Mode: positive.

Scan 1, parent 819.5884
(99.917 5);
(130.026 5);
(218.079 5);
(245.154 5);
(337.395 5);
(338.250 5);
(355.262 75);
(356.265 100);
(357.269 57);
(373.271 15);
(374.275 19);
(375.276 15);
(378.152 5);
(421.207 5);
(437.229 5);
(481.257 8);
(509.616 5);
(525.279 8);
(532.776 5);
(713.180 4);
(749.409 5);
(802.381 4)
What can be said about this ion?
Best ion formula, uncertain: C48H81O10+. What was isolated is the M+2 isotope of that ion. Retention time: 7.7 min.

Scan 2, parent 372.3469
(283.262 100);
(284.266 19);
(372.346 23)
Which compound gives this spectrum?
Likely 2-hexadecanoyloxyethyl-(2-hydroxyethyl)-dimethylazanium, CCCCCCCCCCCCCCCC(=O)OCC[N+](C)(C)CCO or a close isomer (C22H46NO3, [M]+). Estimated probability 0.82. Retention time: 9.3 min.
Possible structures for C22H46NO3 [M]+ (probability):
  2-hexadecanoyloxyethyl-(2-hydroxyethyl)-dimethylazanium, CCCCCCCCCCCCCCCC(=O)OCC[N+](C)(C)CCO: 82%
  none of these: 18%
Annotated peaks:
  372.346: C22H46NO3+ precursor
  283.262: C18H35O2+

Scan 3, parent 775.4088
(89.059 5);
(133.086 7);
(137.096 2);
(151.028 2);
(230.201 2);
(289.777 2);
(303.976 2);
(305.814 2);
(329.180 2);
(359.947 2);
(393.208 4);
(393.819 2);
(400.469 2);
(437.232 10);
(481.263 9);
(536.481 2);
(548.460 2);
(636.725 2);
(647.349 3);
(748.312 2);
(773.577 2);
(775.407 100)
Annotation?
Fragments with one fitting formula: 89.059 C4H9O2+. Often a marker: 89.059 (polyethylene glycol unit); isomers are possible. Retention time: 6.7 min.

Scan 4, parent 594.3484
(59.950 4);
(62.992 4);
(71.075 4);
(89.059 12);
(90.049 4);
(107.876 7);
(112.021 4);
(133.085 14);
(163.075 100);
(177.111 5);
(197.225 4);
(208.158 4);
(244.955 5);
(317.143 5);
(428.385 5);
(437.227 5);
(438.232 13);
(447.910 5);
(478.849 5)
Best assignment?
Ion C28H52NO12+, likely [M+NH4]+ of C28H48O12; structure open. Estimated probability 0.89. Retention time: 6.4 min.
Possible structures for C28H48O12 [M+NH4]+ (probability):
  O=C(Cc1ccccc1)OCCOCCOCCOCCOCCOCCOCCOCCOCCOCCO (in silico): 21%
  O=C(CCOCCOCCOCCOCCOCCOCCOCCOCCOCCO)OCc1ccccc1: 4%
  none of these: 75%
Annotated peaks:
  438.232: C19H36NO10+
  317.143: C11H25O10+
  197.225: C14H29+
  177.111: C8H17O4+
  163.075: C10H11O2+
  89.059: C4H9O2+

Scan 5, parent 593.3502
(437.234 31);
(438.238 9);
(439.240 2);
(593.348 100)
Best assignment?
Ion C27H54NaO12+, likely [M+Na]+ of C27H54O12; structure open. Another ion of the same compound would help confirm this. Estimated probability 0.87. Retention time: 7.2 min.
Annotated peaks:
  593.348: C27H54NaO12+ precursor
  437.234: C18H38NaO10+

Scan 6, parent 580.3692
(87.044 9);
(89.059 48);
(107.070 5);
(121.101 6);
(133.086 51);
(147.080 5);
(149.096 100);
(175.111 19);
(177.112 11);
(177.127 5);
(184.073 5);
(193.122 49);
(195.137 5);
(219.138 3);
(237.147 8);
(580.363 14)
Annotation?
Tentative formulas, best first: C28H54NO11+, score 0.78. If C28H54NO11+: assigned ions: 237.147 C14H21O3+, 195.137 C12H19O2+, 193.122 C12H17O2+, 177.127 C12H17O+, 177.112 C8H17O4+, 175.111 C12H15O+, 149.096 C10H13O+, 147.080 C10H11O+, 121.101 C9H13+, 107.070 C4H11O3+, 89.059 C4H9O2+, 87.044 C4H7O2+. Retention time: 7.5 min.

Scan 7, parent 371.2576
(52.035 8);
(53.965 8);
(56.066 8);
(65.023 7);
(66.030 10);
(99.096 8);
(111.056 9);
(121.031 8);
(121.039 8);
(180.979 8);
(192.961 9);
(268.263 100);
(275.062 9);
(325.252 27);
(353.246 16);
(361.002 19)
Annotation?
Neutral losses: H2O to 353.246, CH2O2 to 325.252. Retention time: 8.5 min.

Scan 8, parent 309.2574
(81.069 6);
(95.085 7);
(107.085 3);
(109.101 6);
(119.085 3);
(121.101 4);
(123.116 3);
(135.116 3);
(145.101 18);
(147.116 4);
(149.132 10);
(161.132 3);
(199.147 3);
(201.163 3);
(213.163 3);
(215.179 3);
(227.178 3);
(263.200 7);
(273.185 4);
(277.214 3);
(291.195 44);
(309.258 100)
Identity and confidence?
Best ion formula, uncertain: C23H33+. This spectrum alone may not be enough to confirm it. Retention time: 8.4 min.

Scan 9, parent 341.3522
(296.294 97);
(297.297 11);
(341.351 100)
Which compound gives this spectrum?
Likely N-[3-(dimethylamino)propyl]hexadecanamide, CCCCCCCCCCCCCCCC(=O)NCCCN(C)C or a close isomer (C21H44N2O, [M+H]+). Estimated probability 0.71. Retention time: 9.1 min.
Possible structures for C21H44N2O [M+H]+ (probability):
  N-[3-(dimethylamino)propyl]hexadecanamide, CCCCCCCCCCCCCCCC(=O)NCCCN(C)C: 71%
  none of these: 29%
Annotated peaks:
  341.351: C21H45N2O+ precursor
  296.294: C19H38NO+

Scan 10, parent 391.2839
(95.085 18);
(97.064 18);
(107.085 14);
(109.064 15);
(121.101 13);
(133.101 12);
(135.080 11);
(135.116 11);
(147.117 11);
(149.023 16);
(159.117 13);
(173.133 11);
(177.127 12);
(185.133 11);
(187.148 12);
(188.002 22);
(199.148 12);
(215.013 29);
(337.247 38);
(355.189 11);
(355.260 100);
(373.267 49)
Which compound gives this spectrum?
The ion is C24H39O4+. Retention time: 8.1 min.

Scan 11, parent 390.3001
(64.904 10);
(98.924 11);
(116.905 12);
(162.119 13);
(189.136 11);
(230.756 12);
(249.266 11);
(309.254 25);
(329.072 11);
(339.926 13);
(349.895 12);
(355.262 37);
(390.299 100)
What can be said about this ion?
Best ion formula, uncertain: C24H40NO3+. Retention time: 6.4 min.

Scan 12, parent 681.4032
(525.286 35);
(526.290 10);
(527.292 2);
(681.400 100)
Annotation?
Ion C31H62NaO14+, likely [M+Na]+ of C31H62O14; structure open. Another ion of the same compound would help confirm this. Estimated probability 0.79. Retention time: 7.3 min.
Annotated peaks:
  681.400: C31H62NaO14+ precursor
  525.286: C22H46NaO12+

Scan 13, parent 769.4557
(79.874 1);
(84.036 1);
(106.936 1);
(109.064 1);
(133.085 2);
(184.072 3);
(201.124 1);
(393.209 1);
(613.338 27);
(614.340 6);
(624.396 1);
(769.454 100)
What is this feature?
Ion C35H70NaO16+, likely [M+Na]+ of C35H70O16; structure open. Another ion of the same compound would help confirm this. Estimated probability 0.73. Retention time: 7.4 min.
Annotated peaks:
  769.454: C35H70NaO16+ precursor
  613.338: C26H54NaO14+
  184.072: C9H12O4+•
  109.064: C7H9O+

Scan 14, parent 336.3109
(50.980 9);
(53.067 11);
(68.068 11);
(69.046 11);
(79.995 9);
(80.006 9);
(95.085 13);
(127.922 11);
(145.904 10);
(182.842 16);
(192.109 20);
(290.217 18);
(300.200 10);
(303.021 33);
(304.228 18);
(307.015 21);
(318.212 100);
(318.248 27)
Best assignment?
Best ion formula, uncertain: C18H42NO4+. Another ion of the same compound would help confirm this. Retention time: 9.6 min.

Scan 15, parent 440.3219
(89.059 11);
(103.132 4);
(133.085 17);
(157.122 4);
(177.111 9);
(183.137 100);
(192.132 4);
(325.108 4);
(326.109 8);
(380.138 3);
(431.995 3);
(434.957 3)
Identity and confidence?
Ion C21H46NO8+, likely [M+NH4]+ of C21H42O8; structure open. Class: Organooxygen compounds. This scan alone may not settle the call. Estimated probability 0.91. Retention time: 6.9 min.
Possible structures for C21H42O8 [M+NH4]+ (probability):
  CC(O)COC(C)COC(C)COC(C)COC(C)COC(C)COCC1CO1 (in silico): 11%
  none of these: 89%
Annotated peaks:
  183.137: C11H19O2+
  177.111: C8H17O4+
  89.059: C4H9O2+

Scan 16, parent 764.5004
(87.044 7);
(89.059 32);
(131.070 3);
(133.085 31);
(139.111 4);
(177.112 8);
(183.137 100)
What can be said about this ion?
Ion C35H74NO16+, likely [M+NH4]+ of C35H70O16; structure open. Estimated probability 0.76. Retention time: 7.4 min.
Annotated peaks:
  183.137: C11H19O2+
  177.112: C8H17O4+
  139.111: C9H15O+
  89.059: C4H9O2+
  87.044: C4H7O2+

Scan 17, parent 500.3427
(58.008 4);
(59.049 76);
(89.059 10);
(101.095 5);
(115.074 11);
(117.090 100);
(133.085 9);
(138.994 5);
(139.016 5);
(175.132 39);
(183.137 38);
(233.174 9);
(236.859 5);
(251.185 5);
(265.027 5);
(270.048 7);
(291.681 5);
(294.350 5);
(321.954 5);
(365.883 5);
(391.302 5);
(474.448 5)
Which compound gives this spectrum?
Ion C23H50NO10+, likely [M+NH4]+ of C23H46O10; structure open. This scan alone may not settle the call. Estimated probability 0.92. Retention time: 7.1 min.
Annotated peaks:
  251.185: C12H27O5+
  233.174: C12H25O4+
  183.137: C11H19O2+
  175.132: C9H19O3+
  117.090: C6H13O2+
  115.074: C6H11O2+
  101.095: C6H13O+
  89.059: C4H9O2+
  59.049: C3H7O+

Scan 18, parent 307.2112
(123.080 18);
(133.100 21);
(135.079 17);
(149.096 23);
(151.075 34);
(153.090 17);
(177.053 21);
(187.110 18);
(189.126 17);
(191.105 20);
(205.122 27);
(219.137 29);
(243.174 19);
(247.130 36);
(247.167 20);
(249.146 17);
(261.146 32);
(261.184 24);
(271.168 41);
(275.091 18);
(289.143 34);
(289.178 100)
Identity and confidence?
Best ion formula, uncertain: C15H31O6+. Another ion of the same compound would help confirm this. Retention time: 6.7 min.

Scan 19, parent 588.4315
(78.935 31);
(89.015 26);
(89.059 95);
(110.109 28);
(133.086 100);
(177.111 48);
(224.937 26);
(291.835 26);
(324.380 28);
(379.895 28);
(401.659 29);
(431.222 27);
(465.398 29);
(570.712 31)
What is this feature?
The ion is C28H62NO11+. This scan alone may not settle the call. Retention time: 8.6 min.

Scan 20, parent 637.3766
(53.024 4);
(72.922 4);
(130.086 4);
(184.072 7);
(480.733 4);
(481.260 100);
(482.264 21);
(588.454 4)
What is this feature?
Ion C29H58NaO13+, likely [M+Na]+ of C29H58O13; structure open. Another ion of the same compound would help confirm this. Estimated probability 0.79. Retention time: 7.3 min.
Annotated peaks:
  481.260: C20H42NaO11+

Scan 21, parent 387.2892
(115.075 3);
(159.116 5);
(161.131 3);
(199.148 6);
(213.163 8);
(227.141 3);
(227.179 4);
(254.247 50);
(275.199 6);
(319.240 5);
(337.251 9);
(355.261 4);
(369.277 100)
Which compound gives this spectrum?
Likely Cholic Acid, Methyl Ester, COC(=O)CCC(C)C1CCC2C3C(O)CC4CC(O)CCC4(C)C3CC(O)C12C or a close isomer (C25H42O5, [M+H-2H2O]+). Estimated probability 0.81. Retention time: 8.8 min.
Possible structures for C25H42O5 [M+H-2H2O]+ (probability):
  Cholic Acid, Methyl Ester, COC(=O)CCC(C)C1CCC2C3C(O)CC4CC(O)CCC4(C)C3CC(O)C12C: 26%
  none of these: 74%
Annotated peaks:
  369.277: C25H37O2+
  337.251: C24H33O+
  275.199: C18H27O2+
  227.179: C17H23+
  213.163: C16H21+
  199.148: C15H19+
  159.116: C12H15+

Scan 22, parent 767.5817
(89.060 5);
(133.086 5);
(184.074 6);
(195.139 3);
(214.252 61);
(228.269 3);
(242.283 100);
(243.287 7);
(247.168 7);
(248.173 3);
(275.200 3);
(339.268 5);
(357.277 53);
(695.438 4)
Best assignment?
Best ion formula, uncertain: C48H79O7+. Much of the strong signal is not assigned to this ion. Retention time: 8.9 min.

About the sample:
Source given for the study: environmental samples
Acquired on: LTQ Orbitrap Elite
Study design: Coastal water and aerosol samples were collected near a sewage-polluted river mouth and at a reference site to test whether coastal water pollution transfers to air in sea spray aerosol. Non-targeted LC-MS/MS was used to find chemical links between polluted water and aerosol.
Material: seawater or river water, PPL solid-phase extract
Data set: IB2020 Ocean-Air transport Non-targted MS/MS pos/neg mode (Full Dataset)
